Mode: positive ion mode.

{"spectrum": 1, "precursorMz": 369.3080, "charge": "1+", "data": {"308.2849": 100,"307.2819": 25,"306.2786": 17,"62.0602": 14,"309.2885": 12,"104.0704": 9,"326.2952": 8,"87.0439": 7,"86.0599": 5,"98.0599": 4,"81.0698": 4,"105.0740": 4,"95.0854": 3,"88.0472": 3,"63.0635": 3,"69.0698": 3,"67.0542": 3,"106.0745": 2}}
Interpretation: Low-mass fragments fit 104.0704 C4H10NO2+, 87.0439 C4H7O2+, 62.0602 C2H8NO+. Elutes at 469 s.

{"spectrum": 2, "precursorMz": 566.5234, "charge": "1+", "data": {"170.1537": [100, "C10H20NO+"],"566.5238": [83, "precursor"],"184.1693": [17, "C11H22NO+"],"201.1636": [6, "C15H21+"],"113.0959": [5, "C7H13O+"],"171.1571": 5,"380.3513": [5, "C24H46NO2+"],"526.1958": 4,"72.0807": 3,"549.5006": 3,"548.5125": 3,"198.1121": 2}}
Interpretation: C34H68N3O3+; most likely C34H67N3O3 as [M+H]+. No structure assigned. Likely class: Fatty Acyls. (p = 0.86). Elutes at 471 s.

{"spectrum": 3, "precursorMz": 391.3001, "charge": "1+", "data": {"391.2985": [100, "precursor"],"267.1739": [97, "C19H23O+"],"149.0231": 42,"69.0699": [34, "C5H9+"],"321.2206": [21, "C23H29O+ (C5H10 lost)"],"223.1479": [16, "C17H19+"],"268.1774": 12,"307.2051": [12, "C22H27O+ (C6H12 lost)"],"83.0854": [11, "C6H11+"],"107.0854": [11, "C8H11+"],"57.0701": [11, "C4H9+"],"263.1788": [10, "C20H23+"],"71.0855": [9, "C5H11+"],"249.1634": [9, "C19H21+"],"95.0854": [8, "C7H11+"],"81.0698": [8, "C6H9+"],"265.1582": [8, "C19H21O+"],"358.2728": 7}}
Interpretation: Tentative composition C28H39O+. Another ion of the same compound would help confirm this. (p = 0.73). Elutes at 461 s.

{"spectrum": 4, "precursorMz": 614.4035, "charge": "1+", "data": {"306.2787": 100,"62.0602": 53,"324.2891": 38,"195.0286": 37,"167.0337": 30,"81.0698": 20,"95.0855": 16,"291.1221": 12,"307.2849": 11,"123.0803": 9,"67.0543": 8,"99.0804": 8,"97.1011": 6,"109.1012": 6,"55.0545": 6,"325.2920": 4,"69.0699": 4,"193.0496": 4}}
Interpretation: Tentative formulas, best first: C36H56NO7+ (score 0.85, explains 93%). If C36H56NO7+: fragment formulas: 324.2891 C20H38NO2+, 306.2787 C20H36NO+, 291.1221 C16H19O5+, 195.0286 C9H7O5+, 193.0496 C10H9O4+, 167.0337 C8H7O4+, 123.0803 C8H11O+, 109.1012 C8H13+, 99.0804 C6H11O+, 97.1011 C7H13+, 95.0855 C7H11+, 81.0698 C6H9+, 69.0699 C5H9+, 67.0543 C5H7+, 62.0602 C2H8NO+, 55.0545 C4H7+. Elutes at 469 s.

{"spectrum": 5, "precursorMz": 731.5916, "charge": "1+", "data": {"306.2786": [100, "C20H36NO+"],"307.2823": 13,"184.0731": [12, "C9H12O4+•"],"104.0705": [10, "C4H10NO2+"],"62.0602": [9, "C2H8NO+"],"324.2890": [8, "C20H38NO2+"],"366.2997": [6, "C22H40NO3+"],"87.0440": [5, "C4H7O2+"],"86.0599": 4}}
Interpretation: Tentative composition C44H79N2O6+. (p = 0.86). Elutes at 469 s.
Chance of each structure for C22H39NO3 [2M+H]+: CCCCCC=CCC=CCCCCCCCC(=O)NCCOC(C)=O (in silico) (19%) | something else (81%)

{"spectrum": 6, "precursorMz": 526.1125, "charge": "1+", "data": {"508.1017": [100, "C29H18NO8+ (H2O lost)"],"526.1130": [50, "precursor"],"511.0887": [34, "C28H17NO9+•"],"509.1052": 18,"397.0936": 7,"480.1066": [6, "C28H18NO7+ (CH2O2 lost)"],"184.1694": 6,"512.0917": 5,"494.0855": 3,"437.0879": 3,"452.1121": 2,"465.0817": 2}}
Interpretation: C29H20NO9+; most likely C29H19NO9 as [M+H]+. No structure assigned. (p = 0.86). Elutes at 463 s.

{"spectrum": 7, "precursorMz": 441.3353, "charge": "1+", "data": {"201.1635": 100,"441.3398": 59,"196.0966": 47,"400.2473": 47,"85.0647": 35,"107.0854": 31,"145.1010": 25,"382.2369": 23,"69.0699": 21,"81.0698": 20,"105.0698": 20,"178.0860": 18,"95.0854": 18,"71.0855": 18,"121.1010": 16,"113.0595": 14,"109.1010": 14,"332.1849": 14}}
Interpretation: Low-mass fragments fit 145.1010 C11H13+, 113.0595 C6H9O2+, 109.1010 C8H13+, 107.0854 C8H11+, 105.0698 C8H9+, 95.0854 C7H11+, 85.0647 C5H9O+, 81.0698 C6H9+, 71.0855 C5H11+, 69.0699 C5H9+. Elutes at 463 s.

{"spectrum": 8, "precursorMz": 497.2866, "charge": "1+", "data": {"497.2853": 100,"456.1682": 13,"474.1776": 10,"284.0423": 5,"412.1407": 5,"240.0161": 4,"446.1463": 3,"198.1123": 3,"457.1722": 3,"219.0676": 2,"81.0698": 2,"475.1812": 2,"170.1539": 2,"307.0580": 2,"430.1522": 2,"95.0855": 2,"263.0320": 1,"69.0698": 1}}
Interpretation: Tentative composition C28H42NaO6+. Another ion of the same compound would help confirm this. Elutes at 474 s.

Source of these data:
Sample origin: Alternaria
MS platform: Q Exactive
Preparation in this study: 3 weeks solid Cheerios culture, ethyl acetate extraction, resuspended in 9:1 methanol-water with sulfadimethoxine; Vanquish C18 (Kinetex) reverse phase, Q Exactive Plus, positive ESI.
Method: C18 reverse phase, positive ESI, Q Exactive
Time: 3 weeks
Extract: ethyl acetate
Material: fungal culture extract
Data set: Chemical and Genetic Fungal Diversity
